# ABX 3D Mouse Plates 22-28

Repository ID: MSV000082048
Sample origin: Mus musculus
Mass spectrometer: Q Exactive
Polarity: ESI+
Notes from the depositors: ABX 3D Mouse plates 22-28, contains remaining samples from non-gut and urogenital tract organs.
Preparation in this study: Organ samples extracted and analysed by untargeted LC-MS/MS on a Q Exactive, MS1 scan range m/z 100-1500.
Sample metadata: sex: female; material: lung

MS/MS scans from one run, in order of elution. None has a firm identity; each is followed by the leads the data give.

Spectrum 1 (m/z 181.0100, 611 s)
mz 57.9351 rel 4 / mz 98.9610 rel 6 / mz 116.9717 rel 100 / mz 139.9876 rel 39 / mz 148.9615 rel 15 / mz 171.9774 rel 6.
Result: Reads as inorganic or metal-containing ion.

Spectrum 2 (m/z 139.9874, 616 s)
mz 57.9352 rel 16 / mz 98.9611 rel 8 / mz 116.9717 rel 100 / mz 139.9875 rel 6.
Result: Reads as inorganic or metal-containing ion.

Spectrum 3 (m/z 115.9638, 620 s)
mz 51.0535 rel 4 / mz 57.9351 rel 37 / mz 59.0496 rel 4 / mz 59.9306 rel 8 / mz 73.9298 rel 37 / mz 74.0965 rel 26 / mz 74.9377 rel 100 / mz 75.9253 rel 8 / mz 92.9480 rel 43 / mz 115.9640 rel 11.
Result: Reads as inorganic or metal-containing ion.

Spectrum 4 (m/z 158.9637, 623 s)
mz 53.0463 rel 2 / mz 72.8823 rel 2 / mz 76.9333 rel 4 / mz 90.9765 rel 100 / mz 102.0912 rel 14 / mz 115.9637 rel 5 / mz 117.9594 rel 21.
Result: Reads as inorganic or metal-containing ion.

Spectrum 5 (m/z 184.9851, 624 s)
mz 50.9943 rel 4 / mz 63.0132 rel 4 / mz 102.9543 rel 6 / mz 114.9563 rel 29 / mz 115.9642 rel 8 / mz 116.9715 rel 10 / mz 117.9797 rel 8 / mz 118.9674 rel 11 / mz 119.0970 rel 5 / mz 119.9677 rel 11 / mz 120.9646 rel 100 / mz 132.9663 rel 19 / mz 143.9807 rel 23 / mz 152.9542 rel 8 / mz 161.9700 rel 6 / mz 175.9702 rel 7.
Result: Reads as inorganic or metal-containing ion.

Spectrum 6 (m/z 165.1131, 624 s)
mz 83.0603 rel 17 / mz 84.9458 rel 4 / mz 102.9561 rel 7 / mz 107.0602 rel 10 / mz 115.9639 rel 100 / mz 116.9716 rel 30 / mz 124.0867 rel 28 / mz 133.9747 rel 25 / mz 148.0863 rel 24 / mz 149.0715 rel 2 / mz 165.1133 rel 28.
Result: Best ion formula, uncertain: C8H13N4+. This scan alone may not settle the call. Some main peaks are unassigned, so the spectrum may be mixed.

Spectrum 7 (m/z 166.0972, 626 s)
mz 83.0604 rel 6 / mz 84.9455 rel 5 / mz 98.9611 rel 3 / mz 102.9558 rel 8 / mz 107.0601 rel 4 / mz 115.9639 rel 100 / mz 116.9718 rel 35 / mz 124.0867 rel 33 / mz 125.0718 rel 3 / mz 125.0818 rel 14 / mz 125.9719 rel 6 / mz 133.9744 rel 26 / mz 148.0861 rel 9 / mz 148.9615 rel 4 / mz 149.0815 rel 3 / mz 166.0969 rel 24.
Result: Composition C8H12N3O+; not identified further. This scan alone may not settle the call. Some main peaks are unassigned, so the spectrum may be mixed.

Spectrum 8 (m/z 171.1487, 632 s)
mz 55.0546 rel 5 ion C4H7+ / mz 62.0239 rel 3 / mz 72.0446 rel 65 ion C3H6NO+ / mz 76.0434 rel 3 / mz 83.0856 rel 13 ion C6H11+ / mz 89.0709 rel 86 ion C3H9N2O+ / mz 116.9715 rel 23 / mz 139.9880 rel 5 / mz 155.8113 rel 3 / mz 171.1488 rel 100 ion precursor.
Result: [M+H]+ of C9H18N2O; best candidate, uncertain: 3-Cyclohexyl-1,1-dimethylurea, CN(C)C(=O)NC1CCCCC1.
Structure candidates for C9H18N2O [M+H]+, most likely first: 57% 3-Cyclohexyl-1,1-dimethylurea, CN(C)C(=O)NC1CCCCC1; 43% none of these

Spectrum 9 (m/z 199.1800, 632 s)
mz 74.0965 rel 100 ion C4H12N+ / mz 90.9764 rel 32 / mz 91.0542 rel 14 ion C7H7+ / mz 93.0691 rel 6 ion C7H9+ / mz 96.8553 rel 7 / mz 100.0755 rel 36 ion C5H10NO+ / mz 115.9642 rel 9 / mz 199.1809 rel 27 ion precursor.
Result: Best ion formula, uncertain: C11H23N2O+.
Structure candidates for C11H22N2O [M+H]+, most likely first: 49% 3-cyclohexyl-1,1-diethylurea, CCN(CC)C(=O)NC1CCCCC1; 51% none of these

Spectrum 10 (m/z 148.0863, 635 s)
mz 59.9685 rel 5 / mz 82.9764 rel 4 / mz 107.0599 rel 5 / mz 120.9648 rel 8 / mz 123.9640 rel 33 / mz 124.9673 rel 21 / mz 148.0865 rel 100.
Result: Composition C8H10N3+; not identified further. This scan alone may not settle the call.

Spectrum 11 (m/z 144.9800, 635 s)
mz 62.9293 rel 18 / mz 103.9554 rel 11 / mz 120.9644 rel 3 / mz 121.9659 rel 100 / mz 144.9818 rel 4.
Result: Reads as inorganic or metal-containing ion. This scan alone may not settle the call.

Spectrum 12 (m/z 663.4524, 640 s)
mz 54.0320 rel 6 / mz 57.0703 rel 29 ion C4H9+ (piece *C(C)(C)C) / mz 71.0810 rel 5 / mz 311.8731 rel 6 / mz 327.0794 rel 13 / mz 383.1395 rel 38 ion C22H24O4P+ / mz 412.3296 rel 6 / mz 439.2014 rel 58 ion C26H32O4P+ / mz 440.2050 rel 7 / mz 463.4137 rel 7 / mz 495.2649 rel 100 ion C30H40O4P+ / mz 496.2651 rel 7 / mz 551.3267 rel 38 ion C34H48O4P+ / mz 552.3281 rel 7 / mz 607.3845 rel 22.
Result: [M+H]+ of C42H63O4P, probably Tris(2,4-di-tert-butylphenyl)phosphate, CC(C)(C)c1ccc(OP(=O)(Oc2ccc(C(C)(C)C)cc2C(C)(C)C)Oc2ccc(C(C)(C)C)cc2C(C)(C)C)c(C(C)(C)C)c1. Likely class: Organic phosphoric acids and derivatives.
Structure candidates for C42H63O4P [M+H]+, most likely first: 81% Tris(2,4-di-tert-butylphenyl)phosphate, CC(C)(C)c1ccc(OP(=O)(Oc2ccc(C(C)(C)C)cc2C(C)(C)C)Oc2ccc(C(C)(C)C)cc2C(C)(C)C)c(C(C)(C)C)c1; 19% none of these

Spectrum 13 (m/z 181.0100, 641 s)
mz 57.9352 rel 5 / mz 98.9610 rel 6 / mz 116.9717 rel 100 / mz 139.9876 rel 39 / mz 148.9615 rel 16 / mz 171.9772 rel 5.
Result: Reads as inorganic or metal-containing ion.

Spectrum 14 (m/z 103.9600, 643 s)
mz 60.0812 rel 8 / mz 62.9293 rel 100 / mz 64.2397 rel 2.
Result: Reads as inorganic or metal-containing ion. This scan alone may not settle the call.

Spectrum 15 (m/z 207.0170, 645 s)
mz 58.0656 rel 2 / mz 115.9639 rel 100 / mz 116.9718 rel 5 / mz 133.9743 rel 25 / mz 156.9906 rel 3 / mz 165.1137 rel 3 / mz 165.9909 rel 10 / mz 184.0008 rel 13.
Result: Reads as inorganic or metal-containing ion. This scan alone may not settle the call.

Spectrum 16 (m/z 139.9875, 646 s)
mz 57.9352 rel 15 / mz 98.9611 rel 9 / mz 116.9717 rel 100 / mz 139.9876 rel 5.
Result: Reads as inorganic or metal-containing ion.

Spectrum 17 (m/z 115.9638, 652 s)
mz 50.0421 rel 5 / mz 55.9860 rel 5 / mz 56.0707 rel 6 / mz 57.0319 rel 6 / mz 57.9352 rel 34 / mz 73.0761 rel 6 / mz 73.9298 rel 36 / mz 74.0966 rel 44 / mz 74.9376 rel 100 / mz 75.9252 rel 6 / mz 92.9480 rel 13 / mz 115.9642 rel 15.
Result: Reads as inorganic or metal-containing ion.

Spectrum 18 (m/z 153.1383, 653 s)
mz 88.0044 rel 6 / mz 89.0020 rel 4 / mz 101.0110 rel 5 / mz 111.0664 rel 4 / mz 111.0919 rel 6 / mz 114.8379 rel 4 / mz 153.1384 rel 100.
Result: Best ion formula, uncertain: C9H17N2+. This scan alone may not settle the call.

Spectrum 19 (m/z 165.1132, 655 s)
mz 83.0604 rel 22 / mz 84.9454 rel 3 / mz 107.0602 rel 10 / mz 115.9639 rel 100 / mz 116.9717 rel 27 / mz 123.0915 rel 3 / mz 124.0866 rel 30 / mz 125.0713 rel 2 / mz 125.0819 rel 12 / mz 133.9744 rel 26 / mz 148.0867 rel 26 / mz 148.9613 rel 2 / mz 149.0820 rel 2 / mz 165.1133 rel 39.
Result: Best ion formula, uncertain: C8H13N4+. Some main peaks are unassigned, so the spectrum may be mixed.
